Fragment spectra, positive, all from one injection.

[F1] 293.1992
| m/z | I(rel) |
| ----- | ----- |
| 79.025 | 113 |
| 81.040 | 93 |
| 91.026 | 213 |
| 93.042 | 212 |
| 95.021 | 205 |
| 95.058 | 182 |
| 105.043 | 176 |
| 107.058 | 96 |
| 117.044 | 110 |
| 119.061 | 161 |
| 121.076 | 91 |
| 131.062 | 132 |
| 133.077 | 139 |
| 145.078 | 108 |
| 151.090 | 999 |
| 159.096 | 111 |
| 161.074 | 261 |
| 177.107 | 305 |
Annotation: Low-mass fragments fit 121.076 C7H9N2+, 119.061 C7H7N2+, 117.044 C7H5N2+. No confident formula. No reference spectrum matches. Eluted at 259 s.

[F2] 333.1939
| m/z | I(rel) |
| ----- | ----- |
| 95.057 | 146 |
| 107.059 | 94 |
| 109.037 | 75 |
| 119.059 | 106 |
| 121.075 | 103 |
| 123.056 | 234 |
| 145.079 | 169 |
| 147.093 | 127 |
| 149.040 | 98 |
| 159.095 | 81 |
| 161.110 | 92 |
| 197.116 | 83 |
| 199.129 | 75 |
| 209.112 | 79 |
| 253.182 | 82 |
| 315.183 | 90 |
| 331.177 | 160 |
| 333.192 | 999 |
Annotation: Neutral losses: H2O to 315.183. Low-mass fragments fit 123.056 C6H7N2O+, 121.075 C7H9N2+. No confident formula. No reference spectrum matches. Eluted at 259 s.

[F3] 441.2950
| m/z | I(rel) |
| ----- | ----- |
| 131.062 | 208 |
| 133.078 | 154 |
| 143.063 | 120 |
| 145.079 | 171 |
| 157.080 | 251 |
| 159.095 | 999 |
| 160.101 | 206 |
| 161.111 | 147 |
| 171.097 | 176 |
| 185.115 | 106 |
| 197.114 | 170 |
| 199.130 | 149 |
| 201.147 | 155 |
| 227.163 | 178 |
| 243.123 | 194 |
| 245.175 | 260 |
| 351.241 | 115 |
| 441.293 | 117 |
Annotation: No confident formula. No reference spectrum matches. Eluted at 261 s.

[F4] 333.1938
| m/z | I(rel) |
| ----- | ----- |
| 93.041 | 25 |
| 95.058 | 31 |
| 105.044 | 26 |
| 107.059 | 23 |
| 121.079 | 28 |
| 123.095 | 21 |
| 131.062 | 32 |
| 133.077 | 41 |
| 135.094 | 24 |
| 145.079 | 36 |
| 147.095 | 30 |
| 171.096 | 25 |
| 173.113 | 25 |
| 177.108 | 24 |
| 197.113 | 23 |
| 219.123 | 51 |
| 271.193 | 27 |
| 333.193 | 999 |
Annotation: Low-mass fragments fit 105.044 C6H5N2+. No confident formula. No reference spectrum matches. Eluted at 262 s.

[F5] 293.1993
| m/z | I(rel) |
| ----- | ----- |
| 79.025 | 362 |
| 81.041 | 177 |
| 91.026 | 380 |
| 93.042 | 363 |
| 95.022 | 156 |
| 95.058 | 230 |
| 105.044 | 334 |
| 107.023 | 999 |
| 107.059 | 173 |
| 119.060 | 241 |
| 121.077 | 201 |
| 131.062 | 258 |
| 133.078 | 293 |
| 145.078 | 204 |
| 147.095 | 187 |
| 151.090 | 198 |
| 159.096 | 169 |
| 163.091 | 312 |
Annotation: Low-mass fragments fit 119.060 C7H7N2+. No confident formula. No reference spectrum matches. Eluted at 264 s.

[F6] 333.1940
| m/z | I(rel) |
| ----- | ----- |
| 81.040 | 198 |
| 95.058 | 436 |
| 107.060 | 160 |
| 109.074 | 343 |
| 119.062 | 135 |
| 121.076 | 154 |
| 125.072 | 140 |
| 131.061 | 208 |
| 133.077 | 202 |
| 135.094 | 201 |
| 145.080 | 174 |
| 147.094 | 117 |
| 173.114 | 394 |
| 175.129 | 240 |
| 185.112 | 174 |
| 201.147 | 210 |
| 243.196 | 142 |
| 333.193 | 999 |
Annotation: Low-mass fragments fit 121.076 C7H9N2+, 107.060 C6H7N2+. No confident formula. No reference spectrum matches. Eluted at 264 s.

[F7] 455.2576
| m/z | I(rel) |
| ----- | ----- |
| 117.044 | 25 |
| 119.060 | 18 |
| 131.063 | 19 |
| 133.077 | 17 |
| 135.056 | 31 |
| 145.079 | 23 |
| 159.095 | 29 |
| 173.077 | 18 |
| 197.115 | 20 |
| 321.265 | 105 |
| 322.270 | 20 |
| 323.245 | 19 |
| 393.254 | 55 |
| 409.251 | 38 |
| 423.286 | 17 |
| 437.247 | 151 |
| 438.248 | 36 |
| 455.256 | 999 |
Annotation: Neutral losses: H2O to 437.247, CH2O2 to 409.251. Low-mass fragments fit 119.060 C7H7N2+, 117.044 C7H5N2+. No confident formula. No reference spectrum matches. Eluted at 267 s.

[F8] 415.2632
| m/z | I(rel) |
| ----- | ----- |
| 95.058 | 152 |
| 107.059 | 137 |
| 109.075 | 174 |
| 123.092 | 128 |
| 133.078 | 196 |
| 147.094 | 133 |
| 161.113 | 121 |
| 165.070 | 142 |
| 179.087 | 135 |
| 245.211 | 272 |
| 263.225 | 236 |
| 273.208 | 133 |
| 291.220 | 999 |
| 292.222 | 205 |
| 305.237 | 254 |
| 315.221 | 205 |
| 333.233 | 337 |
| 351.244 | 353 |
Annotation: Low-mass fragments fit 123.092 C7H11N2+. No confident formula. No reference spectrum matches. Eluted at 270 s.

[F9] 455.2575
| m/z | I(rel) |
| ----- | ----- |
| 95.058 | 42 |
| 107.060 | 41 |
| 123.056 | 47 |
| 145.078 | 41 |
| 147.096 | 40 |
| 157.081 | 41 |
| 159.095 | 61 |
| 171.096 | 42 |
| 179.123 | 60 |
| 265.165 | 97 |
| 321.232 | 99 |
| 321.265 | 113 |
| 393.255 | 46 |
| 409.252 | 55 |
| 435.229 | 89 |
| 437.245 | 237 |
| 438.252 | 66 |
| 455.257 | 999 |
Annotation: Neutral losses: H2O to 437.245, CH2O2 to 409.252. Low-mass fragments fit 107.060 C6H7N2+. No confident formula. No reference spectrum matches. Eluted at 270 s.

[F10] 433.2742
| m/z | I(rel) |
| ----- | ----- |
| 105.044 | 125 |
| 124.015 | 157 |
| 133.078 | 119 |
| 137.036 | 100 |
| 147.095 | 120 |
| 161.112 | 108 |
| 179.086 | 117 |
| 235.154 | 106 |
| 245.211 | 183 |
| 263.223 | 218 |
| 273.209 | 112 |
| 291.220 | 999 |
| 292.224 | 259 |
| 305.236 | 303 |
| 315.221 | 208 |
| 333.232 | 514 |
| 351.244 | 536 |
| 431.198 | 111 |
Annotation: No confident formula. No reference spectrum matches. Eluted at 271 s.

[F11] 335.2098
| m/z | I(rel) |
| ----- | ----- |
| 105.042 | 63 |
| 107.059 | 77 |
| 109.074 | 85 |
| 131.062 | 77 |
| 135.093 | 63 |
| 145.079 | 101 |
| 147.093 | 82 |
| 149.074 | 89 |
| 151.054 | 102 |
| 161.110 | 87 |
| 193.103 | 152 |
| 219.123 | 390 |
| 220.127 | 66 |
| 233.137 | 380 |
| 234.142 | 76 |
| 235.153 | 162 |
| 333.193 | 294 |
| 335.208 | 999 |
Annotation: No confident formula. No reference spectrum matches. Eluted at 272 s.

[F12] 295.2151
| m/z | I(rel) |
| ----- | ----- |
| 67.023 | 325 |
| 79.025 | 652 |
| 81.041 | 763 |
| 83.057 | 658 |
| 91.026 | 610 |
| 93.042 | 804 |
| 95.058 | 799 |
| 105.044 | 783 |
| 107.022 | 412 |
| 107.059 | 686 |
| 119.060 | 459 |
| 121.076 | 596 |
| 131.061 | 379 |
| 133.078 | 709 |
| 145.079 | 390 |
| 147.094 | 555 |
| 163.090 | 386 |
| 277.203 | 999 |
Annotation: Neutral losses: H2O to 277.203. Low-mass fragments fit 131.061 C8H7N2+, 121.076 C7H9N2+, 119.060 C7H7N2+, 105.044 C6H5N2+. No confident formula. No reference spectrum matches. Eluted at 272 s.

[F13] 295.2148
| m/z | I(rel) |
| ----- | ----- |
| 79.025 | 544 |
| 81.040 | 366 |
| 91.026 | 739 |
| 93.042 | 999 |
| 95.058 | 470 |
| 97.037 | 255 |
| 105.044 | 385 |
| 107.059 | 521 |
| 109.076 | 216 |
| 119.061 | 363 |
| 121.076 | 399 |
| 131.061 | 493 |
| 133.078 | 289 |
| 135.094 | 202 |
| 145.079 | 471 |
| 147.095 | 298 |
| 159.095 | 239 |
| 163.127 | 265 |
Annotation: Low-mass fragments fit 121.076 C7H9N2+, 109.076 C6H9N2+. No confident formula. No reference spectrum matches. Eluted at 276 s.

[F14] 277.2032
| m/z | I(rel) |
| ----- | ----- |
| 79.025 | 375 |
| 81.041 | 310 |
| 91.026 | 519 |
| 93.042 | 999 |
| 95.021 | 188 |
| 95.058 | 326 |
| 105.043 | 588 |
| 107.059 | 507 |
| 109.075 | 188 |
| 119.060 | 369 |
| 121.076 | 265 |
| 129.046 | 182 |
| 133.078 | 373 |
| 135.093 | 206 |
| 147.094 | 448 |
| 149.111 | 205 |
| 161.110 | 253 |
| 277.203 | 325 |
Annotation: Low-mass fragments fit 121.076 C7H9N2+, 119.060 C7H7N2+, 109.075 C6H9N2+. No confident formula. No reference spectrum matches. Eluted at 277 s.

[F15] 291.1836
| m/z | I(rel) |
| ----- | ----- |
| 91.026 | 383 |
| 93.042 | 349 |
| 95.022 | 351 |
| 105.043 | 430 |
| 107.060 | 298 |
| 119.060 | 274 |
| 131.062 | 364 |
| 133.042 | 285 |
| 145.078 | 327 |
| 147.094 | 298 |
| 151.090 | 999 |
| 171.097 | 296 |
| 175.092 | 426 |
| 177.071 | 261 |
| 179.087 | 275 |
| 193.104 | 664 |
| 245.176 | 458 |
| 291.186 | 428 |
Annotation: Low-mass fragments fit 119.060 C7H7N2+, 107.060 C6H7N2+. No confident formula. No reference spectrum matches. Eluted at 278 s.

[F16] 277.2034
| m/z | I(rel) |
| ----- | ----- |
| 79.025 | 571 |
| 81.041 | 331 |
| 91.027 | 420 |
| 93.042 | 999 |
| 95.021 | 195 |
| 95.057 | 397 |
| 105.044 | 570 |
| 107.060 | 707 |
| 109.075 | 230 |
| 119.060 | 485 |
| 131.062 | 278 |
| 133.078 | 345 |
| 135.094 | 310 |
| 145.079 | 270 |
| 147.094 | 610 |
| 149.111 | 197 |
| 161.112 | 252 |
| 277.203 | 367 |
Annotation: Low-mass fragments fit 119.060 C7H7N2+, 107.060 C6H7N2+. No confident formula. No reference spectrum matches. Eluted at 279 s.

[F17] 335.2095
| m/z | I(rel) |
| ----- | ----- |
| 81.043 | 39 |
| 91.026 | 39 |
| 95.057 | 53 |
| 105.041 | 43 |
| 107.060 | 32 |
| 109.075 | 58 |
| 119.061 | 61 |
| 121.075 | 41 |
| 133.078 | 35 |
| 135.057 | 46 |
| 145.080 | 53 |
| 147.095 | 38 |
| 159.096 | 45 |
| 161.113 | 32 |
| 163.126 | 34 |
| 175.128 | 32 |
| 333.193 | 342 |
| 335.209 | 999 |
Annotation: Low-mass fragments fit 121.075 C7H9N2+, 107.060 C6H7N2+. No confident formula. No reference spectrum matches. Eluted at 280 s.

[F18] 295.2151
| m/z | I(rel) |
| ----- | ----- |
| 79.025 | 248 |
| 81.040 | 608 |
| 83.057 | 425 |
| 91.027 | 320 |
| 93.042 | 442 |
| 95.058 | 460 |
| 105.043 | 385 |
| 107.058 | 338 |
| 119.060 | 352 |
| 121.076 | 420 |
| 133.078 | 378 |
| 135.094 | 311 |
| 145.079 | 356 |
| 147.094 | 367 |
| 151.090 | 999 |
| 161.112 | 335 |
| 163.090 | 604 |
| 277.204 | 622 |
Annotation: Neutral losses: H2O to 277.204. Low-mass fragments fit 121.076 C7H9N2+, 119.060 C7H7N2+. No confident formula. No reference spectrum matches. Eluted at 280 s.

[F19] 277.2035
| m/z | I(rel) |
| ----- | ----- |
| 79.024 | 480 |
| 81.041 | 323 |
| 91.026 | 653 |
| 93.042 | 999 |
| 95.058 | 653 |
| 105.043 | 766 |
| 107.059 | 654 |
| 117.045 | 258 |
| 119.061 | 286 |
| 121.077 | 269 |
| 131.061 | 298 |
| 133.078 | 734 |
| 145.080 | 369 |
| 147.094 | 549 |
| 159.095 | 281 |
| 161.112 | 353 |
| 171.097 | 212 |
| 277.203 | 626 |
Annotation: Low-mass fragments fit 117.045 C7H5N2+. No confident formula. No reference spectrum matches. Eluted at 280 s.

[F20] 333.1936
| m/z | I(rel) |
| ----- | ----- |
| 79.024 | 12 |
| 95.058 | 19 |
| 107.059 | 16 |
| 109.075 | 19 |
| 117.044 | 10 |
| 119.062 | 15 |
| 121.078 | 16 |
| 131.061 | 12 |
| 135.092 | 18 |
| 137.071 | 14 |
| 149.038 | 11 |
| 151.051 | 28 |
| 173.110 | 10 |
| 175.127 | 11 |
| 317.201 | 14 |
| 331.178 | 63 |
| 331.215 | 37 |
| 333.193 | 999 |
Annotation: Best ion formula, uncertain: C17H25N4O3+. This scan alone may not settle the call. Eluted at 281 s.

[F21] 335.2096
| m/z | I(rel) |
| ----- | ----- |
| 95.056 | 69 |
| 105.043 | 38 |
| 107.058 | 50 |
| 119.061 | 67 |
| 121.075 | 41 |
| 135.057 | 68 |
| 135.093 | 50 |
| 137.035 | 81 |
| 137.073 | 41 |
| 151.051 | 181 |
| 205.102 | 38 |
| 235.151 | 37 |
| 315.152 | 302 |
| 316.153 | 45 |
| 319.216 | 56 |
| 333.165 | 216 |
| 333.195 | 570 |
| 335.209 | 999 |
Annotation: Low-mass fragments fit 121.075 C7H9N2+. No confident formula. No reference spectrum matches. Eluted at 283 s.

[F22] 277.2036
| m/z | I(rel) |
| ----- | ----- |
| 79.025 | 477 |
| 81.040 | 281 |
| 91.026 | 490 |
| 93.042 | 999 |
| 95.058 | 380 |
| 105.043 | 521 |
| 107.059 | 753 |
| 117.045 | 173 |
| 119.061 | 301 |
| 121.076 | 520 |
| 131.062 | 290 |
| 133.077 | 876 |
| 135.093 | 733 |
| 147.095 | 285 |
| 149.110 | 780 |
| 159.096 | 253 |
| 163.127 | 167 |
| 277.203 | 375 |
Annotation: Low-mass fragments fit 121.076 C7H9N2+, 119.061 C7H7N2+, 117.045 C7H5N2+. No confident formula. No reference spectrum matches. Eluted at 283 s.

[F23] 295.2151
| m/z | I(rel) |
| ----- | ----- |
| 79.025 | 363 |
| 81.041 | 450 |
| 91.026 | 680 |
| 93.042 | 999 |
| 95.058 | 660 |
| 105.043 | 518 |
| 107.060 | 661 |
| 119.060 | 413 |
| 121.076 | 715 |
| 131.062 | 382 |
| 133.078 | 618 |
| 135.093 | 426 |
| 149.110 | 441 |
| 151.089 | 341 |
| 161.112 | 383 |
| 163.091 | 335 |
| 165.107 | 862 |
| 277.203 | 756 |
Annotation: Neutral losses: H2O to 277.203. Low-mass fragments fit 121.076 C7H9N2+, 119.060 C7H7N2+, 107.060 C6H7N2+. No confident formula. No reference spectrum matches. Eluted at 283 s.

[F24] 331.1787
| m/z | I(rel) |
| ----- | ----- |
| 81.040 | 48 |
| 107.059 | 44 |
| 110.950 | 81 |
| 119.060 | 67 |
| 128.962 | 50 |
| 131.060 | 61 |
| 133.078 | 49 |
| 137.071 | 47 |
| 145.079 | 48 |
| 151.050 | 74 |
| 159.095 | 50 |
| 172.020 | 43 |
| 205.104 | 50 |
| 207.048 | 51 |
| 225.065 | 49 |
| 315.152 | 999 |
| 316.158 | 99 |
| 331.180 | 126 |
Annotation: Low-mass fragments fit 131.060 C8H7N2+, 119.060 C7H7N2+. No confident formula. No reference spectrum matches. Eluted at 284 s.

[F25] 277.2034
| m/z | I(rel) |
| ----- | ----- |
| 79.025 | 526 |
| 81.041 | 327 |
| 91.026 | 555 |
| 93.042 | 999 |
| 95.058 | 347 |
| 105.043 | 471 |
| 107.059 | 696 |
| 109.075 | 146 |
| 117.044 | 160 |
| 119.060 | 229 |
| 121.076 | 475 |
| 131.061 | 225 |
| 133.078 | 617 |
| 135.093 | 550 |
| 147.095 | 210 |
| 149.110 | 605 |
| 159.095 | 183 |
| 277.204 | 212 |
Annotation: Low-mass fragments fit 121.076 C7H9N2+, 119.060 C7H7N2+, 117.044 C7H5N2+. No confident formula. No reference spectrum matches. Eluted at 284 s.

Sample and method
Organism or sample type: Pycnoporellus fulgens
Mass spectrometer: impact HD
Sample metadata: setting: wild collected, mushroom festival, rural; extract: methanol; material: mushroom fruiting body tissue
Title: Mount Pisgah Mushrooms 2019 Samples
Tags: Mushrooms, Mount Pisgah
